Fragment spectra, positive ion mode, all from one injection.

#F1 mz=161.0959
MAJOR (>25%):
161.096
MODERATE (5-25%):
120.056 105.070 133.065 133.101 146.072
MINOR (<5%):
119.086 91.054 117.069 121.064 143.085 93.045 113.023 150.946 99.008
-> Fragments: 133.101 C10H13+, 133.065 C9H9O+, 105.070 C8H9+. Ion formula C11H13O+; adduct and structure open. tR 0.2 min.

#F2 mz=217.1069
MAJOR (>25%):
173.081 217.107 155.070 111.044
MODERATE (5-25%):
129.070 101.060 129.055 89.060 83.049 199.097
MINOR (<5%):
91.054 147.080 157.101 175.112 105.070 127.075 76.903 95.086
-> Fragment formulas: 173.081 C8H13O4+, 155.070 C8H11O3+, 111.044 C6H7O2+, 101.060 C5H9O2+. Tentatively Lactone G (AA-DEG), O=C1CCCCC(=O)OCCOCCO1 or a related isomer (C10H16O5, [M+H]+). tR 0.4 min.
Chance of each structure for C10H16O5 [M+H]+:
  Lactone G (AA-DEG), O=C1CCCCC(=O)OCCOCCO1 0.38
  other 0.62

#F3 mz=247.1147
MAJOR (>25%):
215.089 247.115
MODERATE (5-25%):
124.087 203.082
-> Ion formula probably C9H20NaO6+. This scan alone may not settle the call. tR 0.7 min.

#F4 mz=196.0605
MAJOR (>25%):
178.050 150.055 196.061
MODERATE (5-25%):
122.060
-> Fragment formulas: 178.050 C9H8NO3+, 150.055 C8H8NO2+, 122.060 C7H8NO+. Tentatively 2-Hydroxy-7-methoxy-2H-1,4-benzoxazin-3(4H)-one, COc1ccc2c(c1)OC(O)C(=O)N2 (C9H9NO4, [M+H]+). tR 0.6 min.
Chance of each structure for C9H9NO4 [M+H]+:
  2-Hydroxy-7-methoxy-2H-1,4-benzoxazin-3(4H)-one, COc1ccc2c(c1)OC(O)C(=O)N2 0.55
  other 0.45

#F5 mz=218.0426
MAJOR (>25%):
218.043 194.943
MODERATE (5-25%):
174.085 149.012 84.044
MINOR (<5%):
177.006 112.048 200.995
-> Ion formula C9H9NNaO4+; adduct and structure open. Another ion of the same compound would help confirm this. tR 0.6 min.

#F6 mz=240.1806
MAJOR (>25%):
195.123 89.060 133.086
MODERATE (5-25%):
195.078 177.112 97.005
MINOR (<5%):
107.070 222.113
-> Likely 3,6,9,12-Tetraoxatetradecan-1-ol, CCOCCOCCOCCOCCO (C10H22O5, [M+NH4]+). Likely class: Organooxygen compounds. tR 0.6 min.
Chance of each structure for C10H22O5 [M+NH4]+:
  3,6,9,12-Tetraoxatetradecan-1-ol, CCOCCOCCOCCOCCO 0.72
  other 0.28

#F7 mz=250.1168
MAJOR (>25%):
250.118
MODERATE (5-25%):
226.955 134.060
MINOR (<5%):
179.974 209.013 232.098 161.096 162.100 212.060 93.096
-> Ion formula C10H17N3NaO3+; adduct and structure open. Another ion of the same compound would help confirm this. tR 0.7 min.

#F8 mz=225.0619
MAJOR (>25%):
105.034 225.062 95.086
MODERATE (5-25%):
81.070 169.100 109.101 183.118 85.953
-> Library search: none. Tentative formulas, best first: C8H17O3S2+, score 0.42. tR 0.2 min.

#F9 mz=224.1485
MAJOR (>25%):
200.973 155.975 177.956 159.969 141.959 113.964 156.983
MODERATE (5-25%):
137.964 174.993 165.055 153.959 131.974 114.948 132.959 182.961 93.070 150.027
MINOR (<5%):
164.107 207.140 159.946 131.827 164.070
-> Likely inorganic or metal-containing ion. tR 0.6 min.

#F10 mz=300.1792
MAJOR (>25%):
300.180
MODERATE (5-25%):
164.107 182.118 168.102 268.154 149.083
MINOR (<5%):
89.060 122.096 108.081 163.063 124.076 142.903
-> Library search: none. Tentative formulas, best first: C15H26NO5+, score 0.41. Low-mass fragments fit 122.096 C8H12N+, 108.081 C7H10N+, 89.060 C4H9O2+. tR 0.6 min.

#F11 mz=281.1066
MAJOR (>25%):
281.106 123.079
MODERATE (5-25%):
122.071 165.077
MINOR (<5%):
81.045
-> Fragment formulas: 165.077 C7H9N4O+, 122.071 C6H8N3+, 81.045 C4H5N2+. Tentatively Cc1ncc(Cn2c(C)c(CCO)sc2=O)c(N)n1 (C12H16N4O2S, [M+H]+). tR 0.6 min.
Chance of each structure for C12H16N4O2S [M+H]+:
  Cc1ncc(Cn2c(C)c(CCO)sc2=O)c(N)n1 0.66
  other 0.34

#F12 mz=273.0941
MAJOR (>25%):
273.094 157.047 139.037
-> Fragments: 157.047 C5H10NaO4+, 139.037 C5H8NaO3+. Ion formula probably C10H18NaO7+. tR 0.5 min.
Chance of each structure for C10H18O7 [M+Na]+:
  [3-(3-acetyloxy-2-hydroxypropoxy)-2-hydroxypropyl] acetate, CC(=O)OCC(O)COCC(O)COC(C)=O 0.26
  other 0.74

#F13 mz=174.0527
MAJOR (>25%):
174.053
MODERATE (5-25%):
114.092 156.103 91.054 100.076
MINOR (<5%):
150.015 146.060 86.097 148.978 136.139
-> Ion formula C8H9NNaO2+; adduct and structure open. Another ion of the same compound would help confirm this. tR 0.7 min.

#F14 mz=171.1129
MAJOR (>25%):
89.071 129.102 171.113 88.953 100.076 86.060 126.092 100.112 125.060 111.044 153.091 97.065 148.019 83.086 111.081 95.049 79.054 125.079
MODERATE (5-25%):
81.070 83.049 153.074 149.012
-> Assigned ions: 129.102 C6H13N2O+, 100.076 C5H10NO+, 89.071 C3H9N2O+. Likely formula C8H14N2O2 ([M+H]+, ion C8H15N2O2+). tR 0.6 min.

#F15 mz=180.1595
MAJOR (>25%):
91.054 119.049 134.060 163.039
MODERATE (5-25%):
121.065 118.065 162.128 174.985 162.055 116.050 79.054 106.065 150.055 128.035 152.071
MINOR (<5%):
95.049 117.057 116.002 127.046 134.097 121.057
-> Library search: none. No confident formula. tR 0.7 min.

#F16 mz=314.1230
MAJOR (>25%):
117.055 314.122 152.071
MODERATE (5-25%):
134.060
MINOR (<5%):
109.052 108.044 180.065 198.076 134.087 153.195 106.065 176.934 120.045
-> Peaks explained: 152.071 C8H10NO2+, 134.060 C8H8NO+, 117.055 C5H9O3+, 108.044 C6H6NO+. Ion formula probably C14H20NO7+. tR 0.6 min.

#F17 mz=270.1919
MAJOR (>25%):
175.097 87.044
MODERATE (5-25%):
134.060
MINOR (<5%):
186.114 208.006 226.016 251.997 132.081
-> Ion formula probably C12H24N5O2+. This scan alone may not settle the call. tR 0.7 min.

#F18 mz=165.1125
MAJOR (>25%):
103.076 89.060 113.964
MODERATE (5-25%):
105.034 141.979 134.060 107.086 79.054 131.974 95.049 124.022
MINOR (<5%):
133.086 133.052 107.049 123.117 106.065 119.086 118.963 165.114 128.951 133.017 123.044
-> Peaks explained: 103.076 C5H11O2+, 89.060 C4H9O2+. Tentatively Triethylene glycol monomethyl ether, COCCOCCOCCO (C7H16O4, [M+H]+). tR 0.7 min.
Chance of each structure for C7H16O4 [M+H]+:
  Triethylene glycol monomethyl ether, COCCOCCOCCO 0.58
  other 0.42

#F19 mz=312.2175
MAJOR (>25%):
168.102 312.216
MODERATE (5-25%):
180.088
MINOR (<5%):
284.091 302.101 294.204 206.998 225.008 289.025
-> Ion formula probably C17H30NO4+. tR 0.7 min.

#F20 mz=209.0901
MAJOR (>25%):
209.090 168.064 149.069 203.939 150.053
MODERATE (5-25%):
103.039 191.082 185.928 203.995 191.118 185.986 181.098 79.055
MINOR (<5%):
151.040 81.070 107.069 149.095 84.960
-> Main product ions: 168.064 C6H11NNaO3+, 150.053 C6H9NNaO2+, 149.069 C6H10N2NaO+. Ion formula probably C8H14N2NaO3+. tR 0.5 min.

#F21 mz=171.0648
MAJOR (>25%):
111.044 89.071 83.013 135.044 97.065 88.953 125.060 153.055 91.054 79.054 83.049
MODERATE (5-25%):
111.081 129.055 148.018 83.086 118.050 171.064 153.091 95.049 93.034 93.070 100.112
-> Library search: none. No confident formula. Losses from the precursor: 2 H2O to 135.044, CH2O2 to 125.060, C2H4O2 to 111.044, C2H2O3 to 97.065. Low-mass fragments fit 153.055 C8H9O3+, 89.071 C3H9N2O+, 83.013 C4H3O2+. tR 0.7 min.

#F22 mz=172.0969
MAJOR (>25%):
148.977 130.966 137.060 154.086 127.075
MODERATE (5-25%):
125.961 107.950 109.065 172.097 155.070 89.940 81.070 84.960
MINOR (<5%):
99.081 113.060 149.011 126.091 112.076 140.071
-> Ion formula C8H14NO3+; adduct and structure open. Much of the strong signal is not assigned to this ion. tR 0.5 min.

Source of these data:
Sample origin: Amycolatopsis
MS platform: Q-Exactive
Preparation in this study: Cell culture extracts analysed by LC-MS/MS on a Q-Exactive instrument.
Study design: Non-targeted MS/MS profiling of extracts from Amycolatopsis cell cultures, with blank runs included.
Sample: material: cell culture extract; method: Q-Exactive LC-MS/MS
Title: Amycolatopsis Extracts
Keywords: Amycolatopsis, LC-MS/MS, extracts
